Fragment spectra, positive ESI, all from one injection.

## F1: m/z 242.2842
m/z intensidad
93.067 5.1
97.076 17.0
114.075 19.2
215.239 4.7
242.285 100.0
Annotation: The ion is C16H36N+. RT = 548 s

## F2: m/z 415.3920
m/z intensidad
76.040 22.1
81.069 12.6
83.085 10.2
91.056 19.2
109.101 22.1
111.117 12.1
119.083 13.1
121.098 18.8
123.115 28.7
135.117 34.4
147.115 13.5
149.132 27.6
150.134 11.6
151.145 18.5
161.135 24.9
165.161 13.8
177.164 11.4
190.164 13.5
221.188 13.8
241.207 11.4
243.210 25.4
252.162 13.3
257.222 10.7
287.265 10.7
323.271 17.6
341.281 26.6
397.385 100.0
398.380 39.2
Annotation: The ion is C29H51O+. RT = 563 s

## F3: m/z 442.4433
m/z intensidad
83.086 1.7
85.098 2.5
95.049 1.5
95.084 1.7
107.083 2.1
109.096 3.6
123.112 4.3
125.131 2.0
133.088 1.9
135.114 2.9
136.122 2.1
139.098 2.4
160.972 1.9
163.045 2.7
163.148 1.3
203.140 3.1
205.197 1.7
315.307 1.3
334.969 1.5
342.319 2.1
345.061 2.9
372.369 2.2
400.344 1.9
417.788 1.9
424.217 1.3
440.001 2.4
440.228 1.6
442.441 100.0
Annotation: Fragments with one fitting formula: 163.148 C12H19+, 83.086 C6H11+. RT = 706 s

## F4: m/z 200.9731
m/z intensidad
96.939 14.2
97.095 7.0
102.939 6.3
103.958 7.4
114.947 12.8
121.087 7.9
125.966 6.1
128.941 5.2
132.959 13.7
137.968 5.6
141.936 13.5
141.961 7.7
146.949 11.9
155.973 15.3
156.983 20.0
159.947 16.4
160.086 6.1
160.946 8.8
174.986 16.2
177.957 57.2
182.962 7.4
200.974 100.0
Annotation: Likely inorganic or metal-containing ion. RT = 734 s

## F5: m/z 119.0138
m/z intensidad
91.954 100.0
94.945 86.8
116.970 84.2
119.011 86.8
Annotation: Likely inorganic or metal-containing ion. A better scan would help confirm this. RT = 770 s

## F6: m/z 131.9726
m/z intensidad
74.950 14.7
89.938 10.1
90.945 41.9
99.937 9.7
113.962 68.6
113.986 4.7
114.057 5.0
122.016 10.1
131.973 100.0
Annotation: Likely inorganic or metal-containing ion. RT = 781 s

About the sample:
Organism or sample type: Homo sapiens
Mass spectrometer: maXis
Method: maXis QTOF LC-MS
Study: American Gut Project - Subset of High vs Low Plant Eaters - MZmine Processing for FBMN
